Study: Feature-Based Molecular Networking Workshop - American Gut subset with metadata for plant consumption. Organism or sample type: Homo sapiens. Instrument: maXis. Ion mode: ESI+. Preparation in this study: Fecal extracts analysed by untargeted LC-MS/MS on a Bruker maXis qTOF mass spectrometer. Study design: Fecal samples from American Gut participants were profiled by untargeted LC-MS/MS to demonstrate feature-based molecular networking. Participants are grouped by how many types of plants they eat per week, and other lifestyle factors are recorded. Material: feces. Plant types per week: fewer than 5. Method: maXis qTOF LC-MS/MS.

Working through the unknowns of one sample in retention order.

{"Id": 1, "Pepmass": 655.5261, "RtSeconds": 471, "mass_to_charge": [637.5139,414.3069,413.3004,395.2902,330.2617,326.2679,309.2598,308.2577,280.2624,251.2364,233.2278,163.0714,145.0607,106.0495], "h": [23,7,34,29,18,24,23,100,15,13,10,8,19,28], "assignment": ["C37H69N2O6+ loss of H2O","","C22H41N2O5+","C22H39N2O4+","","C19H36NO3+","","C19H34NO2+","C18H34NO+","C17H31O+","","C5H11N2O4+","C5H9N2O3+","C3H8NO3+"]}
Interpretation: Ion C37H71N2O7+, likely [M+H]+ of C37H70N2O7; structure open. Class: Carboxylic acids and derivatives. (p = 0.99).
Ranked candidates for C37H70N2O7 [M+H]+: CC(C)CCCCCCCCCCCC(=O)OC(CCCCCCCCCCCC(C)C)CC(=O)NCC(=O)NC(CO)C(=O)O, p=30% | NAGlySer 15:0/17:0, CCCCCCCCCCCCCCC(=O)OC(CCCCCCCC)CCCCCCCC(=O)NCC(=O)NC(CO)C(=O)O, p=7% | something else, p=63%

{"Id": 2, "Pepmass": 556.5295, "RtSeconds": 479, "mass_to_charge": [556.5305,553.3914,539.5235,538.5186,520.5082,313.1772,288.2851,270.2787,264.2668,252.2678,240.2660,165.0920,97.1005,95.0837], "h": [69,25,24,100,27,24,12,42,10,28,9,17,12,9], "assignment": ["C34H70NO4+ (precursor)","","","C34H68NO3+ loss of H2O","C34H66NO2+ loss of 2 H2O","","","C17H36NO+","","C17H34N+","","C10H13O2+","C7H13+",""]}
Interpretation: Ion C34H70NO4+, likely [M+H]+ of C34H69NO4; structure open. A better scan would help confirm this. (p = 0.77)

{"Id": 3, "Pepmass": 366.3723, "RtSeconds": 482, "mass_to_charge": [366.3741,350.3466,349.3454,331.3348,296.2762,240.2339,212.2020,184.1681,165.1643,142.1216,125.0924,109.1014,99.0806,97.1012], "h": [100,6,35,16,4,5,9,6,5,8,5,14,5,19], "assignment": ["C24H48NO+ (precursor)","","C24H45O+ loss of NH3","C24H43+ loss of H2O + NH3","","","","","C12H21+","","","C8H13+","C6H11O+","C7H13+"]}
Interpretation: Probably FA 24:1 amide, C24H47NO, as [M+H]+. (p = 0.78)

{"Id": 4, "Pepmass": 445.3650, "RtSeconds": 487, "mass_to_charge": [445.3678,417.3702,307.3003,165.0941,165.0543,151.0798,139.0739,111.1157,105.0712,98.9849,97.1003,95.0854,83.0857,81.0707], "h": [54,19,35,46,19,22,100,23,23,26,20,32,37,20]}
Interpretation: Tentative composition C29H49O3+. A better scan would help confirm this.

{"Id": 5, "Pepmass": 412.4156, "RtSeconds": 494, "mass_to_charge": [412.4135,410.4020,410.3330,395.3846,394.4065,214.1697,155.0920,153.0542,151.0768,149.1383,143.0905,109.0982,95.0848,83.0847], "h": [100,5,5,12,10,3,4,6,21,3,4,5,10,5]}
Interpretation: The ion is C26H54NO2+. A better scan would help confirm this.

{"Id": 6, "Pepmass": 570.5461, "RtSeconds": 500, "mass_to_charge": [570.5472,553.5369,552.5358,535.5276,534.5246,302.3031,286.2685,284.2952,267.2865,266.2838,254.2813,109.1008,97.1042,81.0694], "h": [72,31,100,6,18,8,7,51,6,20,7,7,5,12], "assignment": ["C35H72NO4+ (precursor)","","C35H70NO3+ loss of H2O","","C35H68NO2+ loss of 2 H2O","","","C18H38NO+","","C18H36N+","","C8H13+","","C6H9+"]}
Interpretation: A weak lead: Cer 35:0;O3, C35H71NO4, [M+H]+. (p = 0.52)

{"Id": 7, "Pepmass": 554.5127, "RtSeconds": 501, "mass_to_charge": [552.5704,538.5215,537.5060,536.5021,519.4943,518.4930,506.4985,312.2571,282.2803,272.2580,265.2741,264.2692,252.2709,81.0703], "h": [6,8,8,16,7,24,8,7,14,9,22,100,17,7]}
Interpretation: Mass differences fit H2O to 536.5021, 2 H2O to 518.4930. Tentative formulas, best first: C34H68NO4+ (38% of fragment height). Top candidate: [M+H]+ of C34H67NO4. Under C34H68NO4+: assigned ions: 536.5021 C34H66NO3+, 518.4930 C34H64NO2+, 272.2580 C16H34NO2+, 264.2692 C18H34N+, 81.0703 C6H9+. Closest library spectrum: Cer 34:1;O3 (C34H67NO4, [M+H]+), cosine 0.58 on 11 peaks; too weak to name it.

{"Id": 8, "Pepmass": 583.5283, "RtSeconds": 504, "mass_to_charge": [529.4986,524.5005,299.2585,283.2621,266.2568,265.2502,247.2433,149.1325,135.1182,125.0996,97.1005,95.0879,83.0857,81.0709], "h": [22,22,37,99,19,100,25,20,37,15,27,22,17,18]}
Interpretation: Mass differences fit 3 H2O to 529.4986. Low-mass fragments fit 149.1325 C11H17+, 83.0857 C6H11+. Formula: undetermined. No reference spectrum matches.

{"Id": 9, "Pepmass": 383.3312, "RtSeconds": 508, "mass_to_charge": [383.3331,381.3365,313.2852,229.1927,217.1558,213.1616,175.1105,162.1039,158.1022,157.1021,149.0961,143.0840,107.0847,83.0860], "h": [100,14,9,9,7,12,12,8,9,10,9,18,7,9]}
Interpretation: Low-mass fragments fit 149.0961 C10H13O+, 83.0860 C6H11+. Formula: undetermined. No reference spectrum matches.

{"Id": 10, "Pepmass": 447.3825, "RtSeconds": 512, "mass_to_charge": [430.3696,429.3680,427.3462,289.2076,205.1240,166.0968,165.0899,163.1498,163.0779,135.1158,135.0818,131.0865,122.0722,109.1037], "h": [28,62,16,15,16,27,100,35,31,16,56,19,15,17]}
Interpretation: Tentative composition C29H51O3+.

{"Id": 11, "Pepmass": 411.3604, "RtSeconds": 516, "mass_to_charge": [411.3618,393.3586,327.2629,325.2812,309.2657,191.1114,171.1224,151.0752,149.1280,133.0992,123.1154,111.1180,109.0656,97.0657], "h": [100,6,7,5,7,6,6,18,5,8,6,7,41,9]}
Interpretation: Tentative composition C29H47O+. A better scan would help confirm this.

{"Id": 12, "Pepmass": 429.3729, "RtSeconds": 524, "mass_to_charge": [429.3729,427.3976,411.3568,219.1361,207.1044,205.1211,191.1062,177.0923,167.0694,165.0909,163.1100,151.0768,149.0968,137.0971], "h": [100,7,5,7,6,15,10,14,20,88,13,5,12,9], "assignment": ["C29H49O2+ (precursor)","","","","","","C12H15O2+","","","C10H13O2+","","","C10H13O+",""]}
Interpretation: The ion is C29H49O2+. A better scan would help confirm this. (p = 0.96)

{"Id": 13, "Pepmass": 399.3618, "RtSeconds": 530, "mass_to_charge": [399.3638,397.3467,381.3521,213.1625,145.1001,123.0808,121.1014,109.1018,109.0648,106.0731,97.0650,95.0829,93.0705,81.0705], "h": [100,17,6,4,10,6,5,10,29,5,29,5,7,6], "assignment": ["C28H47O+ (precursor)","","C28H45+ loss of H2O","","","C8H11O+","C9H13+","C8H13+","C7H9O+","","C6H9O+","","C7H9+","C6H9+"]}
Interpretation: Ion C28H47O+, likely [M+H]+ of C28H46O; structure open. Class: Steroids and steroid derivatives. (p = 0.73).
Ranked candidates for C28H46O [M+H]+: CCC(C)CCCC(C)C1CCC2C3CCC4=CC(=O)CCC4(C)C3CCC12C, p=22% | campest-4-en-3-one, CC(C)C(C)CCC(C)C1CCC2C3CCC4=CC(=O)CCC4(C)C3CCC12C, p=13% | CC(C)CCCC(C)C1CCC2C3C(C)CC4=CC(=O)CCC4(C)C3CCC12C, p=6% | CCC(CCCC(C)C)C1CCC2C3CCC4=CC(=O)CCC4(C)C3CCC12C, p=4% | something else, p=55%

{"Id": 14, "Pepmass": 743.6368, "RtSeconds": 534, "mass_to_charge": [312.2983,311.2941,285.2675,284.2660,283.2631,165.0901], "h": [15,100,3,21,98,3], "assignment": ["","C20H39O2+","","","C18H35O2+",""]}
Interpretation: Tentative composition C44H87O8+. (p = 0.68).
Ranked candidates for C44H86O8 [M+H]+: CCCCCCCCCCCCCCCCCC(=O)OCCOCCOCCOCCOCCOC(=O)CCCCCCCCCCCCCCC, p=45% | something else, p=55%

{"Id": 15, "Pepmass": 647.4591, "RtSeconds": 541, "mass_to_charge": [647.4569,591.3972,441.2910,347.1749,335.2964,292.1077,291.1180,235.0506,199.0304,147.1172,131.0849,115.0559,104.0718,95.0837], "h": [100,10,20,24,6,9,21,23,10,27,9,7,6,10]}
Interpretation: Tentative composition C42H64O3P+. The call may need more than this one scan.
